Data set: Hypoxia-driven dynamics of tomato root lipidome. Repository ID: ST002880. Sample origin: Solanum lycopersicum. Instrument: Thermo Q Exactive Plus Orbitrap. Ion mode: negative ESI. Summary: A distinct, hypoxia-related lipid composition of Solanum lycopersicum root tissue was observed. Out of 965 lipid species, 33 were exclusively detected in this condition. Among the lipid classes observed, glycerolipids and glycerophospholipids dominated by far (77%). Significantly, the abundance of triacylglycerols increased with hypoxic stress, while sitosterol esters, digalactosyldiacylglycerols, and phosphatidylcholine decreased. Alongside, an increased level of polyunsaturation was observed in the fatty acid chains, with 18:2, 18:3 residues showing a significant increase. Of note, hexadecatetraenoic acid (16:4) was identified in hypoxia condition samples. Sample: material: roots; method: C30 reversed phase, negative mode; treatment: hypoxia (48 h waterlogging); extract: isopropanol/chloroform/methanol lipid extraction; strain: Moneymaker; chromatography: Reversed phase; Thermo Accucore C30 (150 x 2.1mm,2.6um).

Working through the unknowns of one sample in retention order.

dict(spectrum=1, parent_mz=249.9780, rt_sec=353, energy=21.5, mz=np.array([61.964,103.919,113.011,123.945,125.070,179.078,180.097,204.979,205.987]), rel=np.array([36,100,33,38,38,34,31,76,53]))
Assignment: Reads as inorganic or metal-containing ion. Estimated probability 0.65.

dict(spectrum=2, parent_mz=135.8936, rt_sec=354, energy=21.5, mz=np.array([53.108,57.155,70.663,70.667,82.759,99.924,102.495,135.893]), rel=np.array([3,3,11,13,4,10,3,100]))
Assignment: Reads as inorganic or metal-containing ion. A better scan would help confirm this. Estimated probability 0.78.

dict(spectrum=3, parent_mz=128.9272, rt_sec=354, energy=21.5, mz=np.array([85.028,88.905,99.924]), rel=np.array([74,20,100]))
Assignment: Reads as inorganic or metal-containing ion. A better scan would help confirm this. Estimated probability 0.78. The spectrum may be mixed.

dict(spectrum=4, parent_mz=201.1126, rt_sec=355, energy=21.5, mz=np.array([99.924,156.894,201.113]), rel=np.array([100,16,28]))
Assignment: Reads as inorganic or metal-containing ion. Estimated probability 0.80. The spectrum may be mixed.

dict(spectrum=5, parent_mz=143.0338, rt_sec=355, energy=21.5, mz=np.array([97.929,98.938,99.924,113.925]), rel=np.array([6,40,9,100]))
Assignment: Reads as inorganic or metal-containing ion. Estimated probability 0.80. The spectrum may be mixed.

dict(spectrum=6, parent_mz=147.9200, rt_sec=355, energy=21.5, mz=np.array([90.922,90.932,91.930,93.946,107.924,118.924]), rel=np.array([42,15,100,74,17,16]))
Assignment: Reads as inorganic or metal-containing ion. Estimated probability 0.80.

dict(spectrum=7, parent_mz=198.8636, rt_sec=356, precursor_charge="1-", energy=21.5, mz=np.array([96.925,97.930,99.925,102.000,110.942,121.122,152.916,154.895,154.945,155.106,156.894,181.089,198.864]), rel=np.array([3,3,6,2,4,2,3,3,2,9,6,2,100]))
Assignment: Reads as inorganic or metal-containing ion. Estimated probability 0.80. The spectrum may be mixed.

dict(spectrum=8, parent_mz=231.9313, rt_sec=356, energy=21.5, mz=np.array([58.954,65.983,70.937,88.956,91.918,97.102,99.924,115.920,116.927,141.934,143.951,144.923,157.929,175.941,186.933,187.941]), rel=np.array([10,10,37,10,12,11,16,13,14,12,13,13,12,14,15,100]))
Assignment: Reads as inorganic or metal-containing ion. Estimated probability 0.65.

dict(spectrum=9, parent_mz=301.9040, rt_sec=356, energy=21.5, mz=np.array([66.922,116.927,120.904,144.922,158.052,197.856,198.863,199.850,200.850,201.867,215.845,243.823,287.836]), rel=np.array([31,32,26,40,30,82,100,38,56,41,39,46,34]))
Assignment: Reads as inorganic or metal-containing ion. Estimated probability 0.80.

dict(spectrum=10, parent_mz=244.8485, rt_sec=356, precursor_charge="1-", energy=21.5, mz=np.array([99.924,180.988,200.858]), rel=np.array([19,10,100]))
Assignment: Reads as inorganic or metal-containing ion. A better scan would help confirm this. Estimated probability 0.78.

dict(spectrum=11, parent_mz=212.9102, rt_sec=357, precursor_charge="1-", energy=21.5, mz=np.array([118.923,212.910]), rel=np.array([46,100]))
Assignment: Reads as inorganic or metal-containing ion. Estimated probability 0.80.

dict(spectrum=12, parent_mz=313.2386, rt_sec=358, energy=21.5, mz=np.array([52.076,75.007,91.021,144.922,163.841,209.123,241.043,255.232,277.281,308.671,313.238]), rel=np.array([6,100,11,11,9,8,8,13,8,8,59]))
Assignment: Ion C18H33O4-, likely [M-H]- of C18H34O4; structure open. Much of the strong signal is not assigned to this ion.

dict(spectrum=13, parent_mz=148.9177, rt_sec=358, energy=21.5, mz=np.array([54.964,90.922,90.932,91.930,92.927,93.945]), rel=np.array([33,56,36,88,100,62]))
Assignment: Reads as inorganic or metal-containing ion. Estimated probability 0.80. The spectrum may be mixed.

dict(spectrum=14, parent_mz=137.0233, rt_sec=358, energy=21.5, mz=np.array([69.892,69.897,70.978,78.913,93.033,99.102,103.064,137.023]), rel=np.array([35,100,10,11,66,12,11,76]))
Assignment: Reads as inorganic or metal-containing ion. Estimated probability 0.80. The spectrum may be mixed.

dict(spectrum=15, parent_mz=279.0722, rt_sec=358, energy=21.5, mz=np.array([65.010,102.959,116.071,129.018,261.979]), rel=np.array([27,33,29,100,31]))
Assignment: The ion is C10H15O9-. A better scan would help confirm this.

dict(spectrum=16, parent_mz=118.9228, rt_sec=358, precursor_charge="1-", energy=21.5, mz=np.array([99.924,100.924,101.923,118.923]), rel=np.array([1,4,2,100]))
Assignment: Reads as inorganic or metal-containing ion. Estimated probability 0.80.

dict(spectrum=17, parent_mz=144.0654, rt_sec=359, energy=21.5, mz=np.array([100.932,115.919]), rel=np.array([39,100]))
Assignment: Reads as inorganic or metal-containing ion. Estimated probability 0.80.

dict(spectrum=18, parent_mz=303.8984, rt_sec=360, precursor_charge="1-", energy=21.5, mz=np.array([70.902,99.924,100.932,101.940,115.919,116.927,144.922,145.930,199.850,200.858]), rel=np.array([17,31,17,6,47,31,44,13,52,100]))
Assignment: Reads as inorganic or metal-containing ion. Estimated probability 0.80.

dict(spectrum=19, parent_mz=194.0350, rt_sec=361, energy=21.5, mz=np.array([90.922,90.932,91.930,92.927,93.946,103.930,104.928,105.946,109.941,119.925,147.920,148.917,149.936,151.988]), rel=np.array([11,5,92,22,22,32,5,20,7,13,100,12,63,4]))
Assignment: Reads as inorganic or metal-containing ion. Estimated probability 0.80. The spectrum may be mixed.

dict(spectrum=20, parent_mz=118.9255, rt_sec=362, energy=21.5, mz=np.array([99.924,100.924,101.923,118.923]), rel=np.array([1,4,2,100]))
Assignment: Reads as inorganic or metal-containing ion. Estimated probability 0.80.

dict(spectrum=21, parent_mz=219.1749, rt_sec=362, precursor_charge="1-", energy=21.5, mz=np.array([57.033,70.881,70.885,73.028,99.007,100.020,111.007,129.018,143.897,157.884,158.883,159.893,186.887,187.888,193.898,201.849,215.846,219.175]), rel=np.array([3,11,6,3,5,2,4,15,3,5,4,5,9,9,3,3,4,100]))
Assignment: Reads as inorganic or metal-containing ion. A better scan would help confirm this. Estimated probability 0.78. The spectrum may be mixed.

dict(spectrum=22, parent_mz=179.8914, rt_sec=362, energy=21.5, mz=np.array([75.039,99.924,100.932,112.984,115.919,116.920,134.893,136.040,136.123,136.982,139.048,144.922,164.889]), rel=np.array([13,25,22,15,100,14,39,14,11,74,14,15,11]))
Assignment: Reads as inorganic or metal-containing ion. Estimated probability 0.80.

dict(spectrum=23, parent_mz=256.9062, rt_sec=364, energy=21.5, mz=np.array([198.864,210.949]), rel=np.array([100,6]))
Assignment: Reads as inorganic or metal-containing ion. A better scan would help confirm this. Estimated probability 0.78.

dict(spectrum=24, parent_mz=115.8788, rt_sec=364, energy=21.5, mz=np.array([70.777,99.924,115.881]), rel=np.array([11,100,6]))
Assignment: Reads as inorganic or metal-containing ion. A better scan would help confirm this. Estimated probability 0.78. The spectrum may be mixed.

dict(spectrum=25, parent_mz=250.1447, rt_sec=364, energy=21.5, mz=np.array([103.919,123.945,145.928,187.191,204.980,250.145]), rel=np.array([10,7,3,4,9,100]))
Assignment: Reads as inorganic or metal-containing ion. A better scan would help confirm this. Estimated probability 0.78. The spectrum may be mixed.
